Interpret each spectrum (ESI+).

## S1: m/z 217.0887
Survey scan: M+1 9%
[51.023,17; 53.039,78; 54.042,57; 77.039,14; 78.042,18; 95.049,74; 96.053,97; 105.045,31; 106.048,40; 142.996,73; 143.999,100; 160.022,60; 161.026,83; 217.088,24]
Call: Reads as magnesium adduct ion (MgC4H16N3O4Na+). tR 8.3 min. Collision energy 57.

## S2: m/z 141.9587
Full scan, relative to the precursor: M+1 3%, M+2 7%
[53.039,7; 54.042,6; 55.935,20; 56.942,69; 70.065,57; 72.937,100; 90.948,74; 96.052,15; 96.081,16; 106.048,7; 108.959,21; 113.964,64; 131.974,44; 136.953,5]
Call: Reads as inorganic or metal-containing ion. tR 8.4 min. Collision energy 57.

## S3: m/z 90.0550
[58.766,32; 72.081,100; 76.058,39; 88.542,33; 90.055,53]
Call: Ion formula C3H8NO2+; adduct and structure open. A better scan would help confirm this. Much of the strong signal is not assigned to this ion. tR 8.4 min. Collision energy 57.

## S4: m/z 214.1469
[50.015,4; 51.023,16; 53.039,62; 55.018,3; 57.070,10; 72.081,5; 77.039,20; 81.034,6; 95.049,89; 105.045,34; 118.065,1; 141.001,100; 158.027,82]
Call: Unassigned. The spectrum may be mixed. tR 8.5 min. Collision energy 57.

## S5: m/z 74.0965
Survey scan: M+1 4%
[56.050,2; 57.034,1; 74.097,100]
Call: Ion formula C4H12N+; adduct and structure open. tR 8.3 min. Collision energy 57.

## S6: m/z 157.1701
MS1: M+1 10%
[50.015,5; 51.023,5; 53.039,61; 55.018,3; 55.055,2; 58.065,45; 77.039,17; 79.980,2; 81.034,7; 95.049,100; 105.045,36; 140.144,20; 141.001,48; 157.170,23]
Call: Likely formula C9H20N2 ([M+H]+, ion C9H21N2+). Much of the strong signal is not assigned to this ion. tR 8.3 min. Collision energy 57.

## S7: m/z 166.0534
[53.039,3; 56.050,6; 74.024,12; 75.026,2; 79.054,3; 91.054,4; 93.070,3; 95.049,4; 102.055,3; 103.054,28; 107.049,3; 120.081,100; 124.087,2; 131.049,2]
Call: Ion formula probably C5H12NO3S+. Much of the strong signal is not assigned to this ion. The spectrum may be mixed. tR 8.5 min. Collision energy 57.

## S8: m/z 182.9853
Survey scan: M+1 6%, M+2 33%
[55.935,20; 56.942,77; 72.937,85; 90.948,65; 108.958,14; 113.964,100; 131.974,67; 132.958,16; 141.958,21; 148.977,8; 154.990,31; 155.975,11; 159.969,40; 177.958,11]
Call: Reads as inorganic or metal-containing ion. tR 8.4 min. Collision energy 57.

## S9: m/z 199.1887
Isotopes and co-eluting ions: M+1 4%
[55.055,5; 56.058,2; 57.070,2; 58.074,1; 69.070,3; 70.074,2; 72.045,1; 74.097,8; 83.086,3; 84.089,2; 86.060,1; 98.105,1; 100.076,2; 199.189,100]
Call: Low-mass fragments fit 74.097 C4H12N+. tR 8.5 min. Collision energy 57.

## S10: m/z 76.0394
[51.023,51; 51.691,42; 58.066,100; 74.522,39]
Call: Ion formula C2H6NO2+; adduct and structure open. Much of the strong signal is not assigned to this ion. tR 8.3 min. Collision energy 57.

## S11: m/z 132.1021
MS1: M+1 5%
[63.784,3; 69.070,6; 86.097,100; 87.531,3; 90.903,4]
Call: Likely formula C6H13NO2 ([M+H]+, ion C6H14NO2+). Class: Carboxylic acids and derivatives. tR 8.4 min. Collision energy 57.
Candidates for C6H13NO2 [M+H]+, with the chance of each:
- Leucine, CC(C)CC(N)C(=O)O (0.34)
- Isoleucine, CCC(C)C(N)C(=O)O (0.08)
- Norleucine, CCCCC(N)C(=O)O (0.03)
- none of these (0.55)
Fragment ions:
- 69.070 = C5H9+ loss of CH5NO2
- 86.097 = C5H12N+ loss of CH2O2

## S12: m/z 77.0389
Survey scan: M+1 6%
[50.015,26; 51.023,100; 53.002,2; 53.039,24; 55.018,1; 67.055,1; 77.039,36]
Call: Ion formula C6H5+; adduct and structure open. May be an in-source fragment. tR 8.4 min. Collision energy 57.
Fragment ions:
- 50.015 = C4H2+•
- 51.023 = C4H3+ loss of C2H2
- 77.039 = C6H5+ precursor

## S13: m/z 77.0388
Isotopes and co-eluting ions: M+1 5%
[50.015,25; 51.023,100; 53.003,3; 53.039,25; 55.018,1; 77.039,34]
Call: Ion formula C6H5+; adduct and structure open. May be an in-source fragment. tR 8.4 min. Collision energy 57.
Fragment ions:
- 50.015 = C4H2+•
- 51.023 = C4H3+ loss of C2H2
- 77.039 = C6H5+ precursor

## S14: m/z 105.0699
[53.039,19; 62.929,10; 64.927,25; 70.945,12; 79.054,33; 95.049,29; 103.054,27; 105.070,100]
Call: Ion formula C8H9+; adduct and structure open. A better scan would help confirm this. The spectrum may be mixed. tR 8.4 min. Collision energy 57.

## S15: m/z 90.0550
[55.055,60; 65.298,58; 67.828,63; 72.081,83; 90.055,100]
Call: Ion formula probably C3H8NO2+. Much of the strong signal is not assigned to this ion. tR 8.3 min. Collision energy 57.

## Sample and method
Source given for the study: Eggerthella lenta
Instrument: Thermo Q Exactive HF hybrid Orbitrap
Sample: time: 44; chromatography: HILIC; ACQUITY UPLC BEH Amide (150 x 2.1mm,1.7um); strain: c; arg group: R; material: Bacterial culture supernatant; sample: R_c_TP3i_2
Data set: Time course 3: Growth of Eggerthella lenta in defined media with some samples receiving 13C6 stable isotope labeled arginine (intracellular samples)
